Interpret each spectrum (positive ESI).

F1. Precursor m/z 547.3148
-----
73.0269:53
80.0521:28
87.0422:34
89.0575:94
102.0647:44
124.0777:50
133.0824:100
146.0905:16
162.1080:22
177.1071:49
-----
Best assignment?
Fragments with one fitting formula: 146.0905 C5H12N3O2+, 102.0647 C3H8N3O+, 73.0269 C3H5O2+. Retention 6.0 min.

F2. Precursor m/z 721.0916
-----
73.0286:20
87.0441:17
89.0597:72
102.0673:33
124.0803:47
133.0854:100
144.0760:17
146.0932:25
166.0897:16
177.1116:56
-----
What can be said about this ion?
Fragments with one fitting formula: 89.0597 C4H9O2+, 87.0441 C4H7O2+, 73.0286 C3H5O2+. Commonly read as 89.0597 (polyethylene glycol unit), though other structures fit. Retention 5.8 min.

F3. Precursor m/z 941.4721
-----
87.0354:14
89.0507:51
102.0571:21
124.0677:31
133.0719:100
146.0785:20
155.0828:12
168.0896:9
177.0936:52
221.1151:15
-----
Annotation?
Tentative composition C48H77O14S2+. Another ion of the same compound would help confirm this. Retention 5.5 min.

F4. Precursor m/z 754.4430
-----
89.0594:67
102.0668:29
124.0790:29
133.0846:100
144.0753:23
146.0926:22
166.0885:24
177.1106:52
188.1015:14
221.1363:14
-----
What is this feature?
Fragments with one fitting formula: 144.0753 C5H10N3O2+, 89.0594 C4H9O2+. Commonly read as 89.0594 (polyethylene glycol unit), though other structures fit. Retention 5.7 min.

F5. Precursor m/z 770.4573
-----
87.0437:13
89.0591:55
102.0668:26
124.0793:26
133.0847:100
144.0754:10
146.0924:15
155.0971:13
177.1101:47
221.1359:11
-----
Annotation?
Fragments with one fitting formula: 89.0591 C4H9O2+, 87.0437 C4H7O2+. Commonly read as 89.0591 (polyethylene glycol unit), though other structures fit. Retention 5.2 min.

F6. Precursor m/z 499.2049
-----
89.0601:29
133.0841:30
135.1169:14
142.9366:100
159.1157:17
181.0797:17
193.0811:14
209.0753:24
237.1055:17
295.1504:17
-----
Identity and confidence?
Fragments with one fitting formula: 135.1169 C10H15+, 89.0601 C4H9O2+. Commonly read as 89.0601 (polyethylene glycol unit), though other structures fit. Retention 5.9 min.

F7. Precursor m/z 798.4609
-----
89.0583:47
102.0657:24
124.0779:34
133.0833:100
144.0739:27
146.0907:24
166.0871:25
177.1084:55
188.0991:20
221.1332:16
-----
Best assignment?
Fragments with one fitting formula: 146.0907 C5H12N3O2+, 89.0583 C4H9O2+. Commonly read as 89.0583 (polyethylene glycol unit), though other structures fit. Retention 5.8 min.

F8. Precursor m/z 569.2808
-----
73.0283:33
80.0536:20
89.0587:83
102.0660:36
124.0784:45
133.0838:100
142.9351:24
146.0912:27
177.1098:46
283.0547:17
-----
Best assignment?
Fragments with one fitting formula: 89.0587 C4H9O2+, 73.0283 C3H5O2+. Commonly read as 89.0587 (polyethylene glycol unit), though other structures fit. Retention 6.1 min.

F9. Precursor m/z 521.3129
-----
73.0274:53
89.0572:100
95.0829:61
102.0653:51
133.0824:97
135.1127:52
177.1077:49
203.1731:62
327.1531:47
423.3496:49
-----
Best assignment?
Fragments with one fitting formula: 73.0274 C3H5O2+. Retention 6.0 min.

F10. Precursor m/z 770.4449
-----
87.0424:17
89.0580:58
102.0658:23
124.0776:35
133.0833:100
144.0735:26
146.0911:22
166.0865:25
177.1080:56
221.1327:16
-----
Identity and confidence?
Fragments with one fitting formula: 89.0580 C4H9O2+, 87.0424 C4H7O2+. Commonly read as 89.0580 (polyethylene glycol unit), though other structures fit. Retention 5.7 min.

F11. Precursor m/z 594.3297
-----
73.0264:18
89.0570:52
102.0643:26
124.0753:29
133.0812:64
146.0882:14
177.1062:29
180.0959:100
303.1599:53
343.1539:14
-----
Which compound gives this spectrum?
Tentative composition C24H52NO15+. This spectrum alone may not be enough to confirm it. Much of the strong signal is not assigned to this ion. Retention 5.8 min.

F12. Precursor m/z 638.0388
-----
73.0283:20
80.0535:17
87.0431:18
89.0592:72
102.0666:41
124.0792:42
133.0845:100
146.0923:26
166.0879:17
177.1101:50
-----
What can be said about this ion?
Fragments with one fitting formula: 89.0592 C4H9O2+, 87.0431 C4H7O2+, 73.0283 C3H5O2+. Commonly read as 89.0592 (polyethylene glycol unit), though other structures fit. Retention 5.9 min.

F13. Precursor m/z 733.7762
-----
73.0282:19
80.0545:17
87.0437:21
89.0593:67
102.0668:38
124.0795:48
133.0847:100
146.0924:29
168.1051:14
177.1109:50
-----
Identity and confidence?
Fragments with one fitting formula: 89.0593 C4H9O2+, 87.0437 C4H7O2+, 73.0282 C3H5O2+. Commonly read as 89.0593 (polyethylene glycol unit), though other structures fit. Retention 6.0 min.

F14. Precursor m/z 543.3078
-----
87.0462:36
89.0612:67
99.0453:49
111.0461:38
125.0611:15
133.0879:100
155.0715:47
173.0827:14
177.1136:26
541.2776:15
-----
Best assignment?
Fragments with one fitting formula: 125.0611 C7H9O2+, 99.0453 C5H7O2+, 89.0612 C4H9O2+. Commonly read as 89.0612 (polyethylene glycol unit), though other structures fit. Retention 3.7 min.

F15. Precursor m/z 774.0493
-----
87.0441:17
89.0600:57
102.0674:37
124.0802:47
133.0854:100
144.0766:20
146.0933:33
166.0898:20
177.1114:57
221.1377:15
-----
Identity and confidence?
Fragments with one fitting formula: 89.0600 C4H9O2+, 87.0441 C4H7O2+. Commonly read as 89.0600 (polyethylene glycol unit), though other structures fit. Retention 6.0 min.

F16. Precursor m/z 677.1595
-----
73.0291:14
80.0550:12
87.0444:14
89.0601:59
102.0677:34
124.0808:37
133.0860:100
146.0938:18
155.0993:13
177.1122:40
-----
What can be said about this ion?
Fragments with one fitting formula: 89.0601 C4H9O2+, 87.0444 C4H7O2+, 73.0291 C3H5O2+. Commonly read as 89.0601 (polyethylene glycol unit), though other structures fit. Retention 5.3 min.

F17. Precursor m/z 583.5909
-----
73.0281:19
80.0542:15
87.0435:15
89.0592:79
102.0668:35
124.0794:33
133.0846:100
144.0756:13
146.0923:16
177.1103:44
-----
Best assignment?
Fragments with one fitting formula: 89.0592 C4H9O2+, 87.0435 C4H7O2+, 73.0281 C3H5O2+. Commonly read as 89.0592 (polyethylene glycol unit), though other structures fit. Retention 5.2 min.

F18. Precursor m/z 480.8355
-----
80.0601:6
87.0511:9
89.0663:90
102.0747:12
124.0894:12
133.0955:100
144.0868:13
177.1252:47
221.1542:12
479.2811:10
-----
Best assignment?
Fragments with one fitting formula: 133.0955 C5H13N2O2+. Retention 4.4 min.

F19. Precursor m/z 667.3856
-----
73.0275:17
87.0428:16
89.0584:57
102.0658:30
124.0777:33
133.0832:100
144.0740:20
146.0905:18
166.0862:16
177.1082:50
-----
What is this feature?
Fragments with one fitting formula: 146.0905 C5H12N3O2+, 89.0584 C4H9O2+, 87.0428 C4H7O2+, 73.0275 C3H5O2+. Commonly read as 89.0584 (polyethylene glycol unit), though other structures fit. Retention 5.7 min.

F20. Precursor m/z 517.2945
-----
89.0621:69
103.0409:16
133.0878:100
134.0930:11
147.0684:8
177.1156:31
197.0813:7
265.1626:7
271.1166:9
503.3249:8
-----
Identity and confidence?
Tentative composition C22H41N6O8+. This spectrum alone may not be enough to confirm it. Retention 3.8 min.

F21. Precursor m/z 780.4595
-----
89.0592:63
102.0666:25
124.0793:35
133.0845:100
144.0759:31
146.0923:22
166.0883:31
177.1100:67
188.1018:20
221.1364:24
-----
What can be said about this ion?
Fragments with one fitting formula: 89.0592 C4H9O2+. Commonly read as 89.0592 (polyethylene glycol unit), though other structures fit. Retention 5.7 min.

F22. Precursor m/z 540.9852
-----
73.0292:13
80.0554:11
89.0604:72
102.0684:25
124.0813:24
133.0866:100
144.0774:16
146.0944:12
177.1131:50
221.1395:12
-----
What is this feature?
Fragments with one fitting formula: 89.0604 C4H9O2+, 73.0292 C3H5O2+. Commonly read as 89.0604 (polyethylene glycol unit), though other structures fit. Retention 4.9 min.

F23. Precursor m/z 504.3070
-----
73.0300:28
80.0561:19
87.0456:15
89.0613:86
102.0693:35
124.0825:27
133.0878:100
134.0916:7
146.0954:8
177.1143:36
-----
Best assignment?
Fragments with one fitting formula: 89.0613 C4H9O2+, 87.0456 C4H7O2+, 73.0300 C3H5O2+. Commonly read as 89.0613 (polyethylene glycol unit), though other structures fit. Retention 4.8 min.

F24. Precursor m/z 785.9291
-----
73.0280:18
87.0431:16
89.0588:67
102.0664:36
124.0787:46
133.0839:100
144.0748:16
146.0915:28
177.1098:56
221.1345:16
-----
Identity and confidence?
Fragments with one fitting formula: 144.0748 C5H10N3O2+, 89.0588 C4H9O2+, 87.0431 C4H7O2+, 73.0280 C3H5O2+. Commonly read as 89.0588 (polyethylene glycol unit), though other structures fit. Retention 6.1 min.

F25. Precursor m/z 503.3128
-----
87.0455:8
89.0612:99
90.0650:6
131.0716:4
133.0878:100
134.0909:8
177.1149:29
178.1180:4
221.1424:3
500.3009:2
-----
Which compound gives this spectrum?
Fragments with one fitting formula: 89.0612 C4H9O2+, 87.0455 C4H7O2+. Commonly read as 89.0612 (polyethylene glycol unit), though other structures fit. Retention 3.7 min.

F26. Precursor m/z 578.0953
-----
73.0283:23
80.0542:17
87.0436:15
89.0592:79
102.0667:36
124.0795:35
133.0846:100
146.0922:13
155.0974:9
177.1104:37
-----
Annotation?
Fragments with one fitting formula: 89.0592 C4H9O2+, 87.0436 C4H7O2+, 73.0283 C3H5O2+. Commonly read as 89.0592 (polyethylene glycol unit), though other structures fit. Retention 5.2 min.

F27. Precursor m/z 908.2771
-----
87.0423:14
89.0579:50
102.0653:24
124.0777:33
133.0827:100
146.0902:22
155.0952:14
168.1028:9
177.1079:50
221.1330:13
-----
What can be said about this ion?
Fragments with one fitting formula: 89.0579 C4H9O2+, 87.0423 C4H7O2+. Commonly read as 89.0579 (polyethylene glycol unit), though other structures fit. Retention 5.5 min.

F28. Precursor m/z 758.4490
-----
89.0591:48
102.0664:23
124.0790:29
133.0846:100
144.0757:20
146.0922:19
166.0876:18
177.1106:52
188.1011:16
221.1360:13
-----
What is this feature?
Fragments with one fitting formula: 89.0591 C4H9O2+. Commonly read as 89.0591 (polyethylene glycol unit), though other structures fit. Retention 5.7 min.

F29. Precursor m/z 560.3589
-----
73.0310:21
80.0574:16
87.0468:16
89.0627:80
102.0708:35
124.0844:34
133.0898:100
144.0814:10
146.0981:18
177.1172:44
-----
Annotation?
Tentative composition C25H54NO12+. This spectrum alone may not be enough to confirm it. Much of the strong signal is not assigned to this ion. Retention 5.2 min.

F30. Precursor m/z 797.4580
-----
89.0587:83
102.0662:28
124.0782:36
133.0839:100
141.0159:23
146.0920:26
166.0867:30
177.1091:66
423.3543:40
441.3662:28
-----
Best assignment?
Fragments with one fitting formula: 89.0587 C4H9O2+. Commonly read as 89.0587 (polyethylene glycol unit), though other structures fit. Retention 5.9 min.

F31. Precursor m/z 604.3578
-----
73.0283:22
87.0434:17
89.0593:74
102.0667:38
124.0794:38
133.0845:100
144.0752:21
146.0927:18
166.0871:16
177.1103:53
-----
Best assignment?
Fragments with one fitting formula: 144.0752 C5H10N3O2+, 89.0593 C4H9O2+, 87.0434 C4H7O2+, 73.0283 C3H5O2+. Commonly read as 89.0593 (polyethylene glycol unit), though other structures fit. Retention 5.7 min.

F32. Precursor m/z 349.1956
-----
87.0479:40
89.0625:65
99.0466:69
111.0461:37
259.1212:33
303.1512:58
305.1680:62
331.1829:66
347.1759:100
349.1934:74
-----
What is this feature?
Losses from the precursor: H2O to 331.1829, C2H6O to 303.1512. Retention 4.0 min.

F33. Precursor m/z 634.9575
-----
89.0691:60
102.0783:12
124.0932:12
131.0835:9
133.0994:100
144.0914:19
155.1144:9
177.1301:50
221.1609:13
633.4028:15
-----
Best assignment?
Fragments with one fitting formula: 89.0691 C3H9N2O+. Retention 4.7 min.

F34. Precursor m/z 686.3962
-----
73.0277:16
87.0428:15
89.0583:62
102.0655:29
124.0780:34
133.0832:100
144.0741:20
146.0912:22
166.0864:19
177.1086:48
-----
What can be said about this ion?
Fragments with one fitting formula: 89.0583 C4H9O2+, 87.0428 C4H7O2+, 73.0277 C3H5O2+. Commonly read as 89.0583 (polyethylene glycol unit), though other structures fit. Retention 5.7 min.

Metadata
Species: Homo sapiens
Acquired on: maXis
Method: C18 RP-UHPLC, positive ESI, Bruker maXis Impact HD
Material: feces (swab extract)
Extract: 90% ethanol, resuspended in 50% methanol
Dataset: feeding study
MassIVE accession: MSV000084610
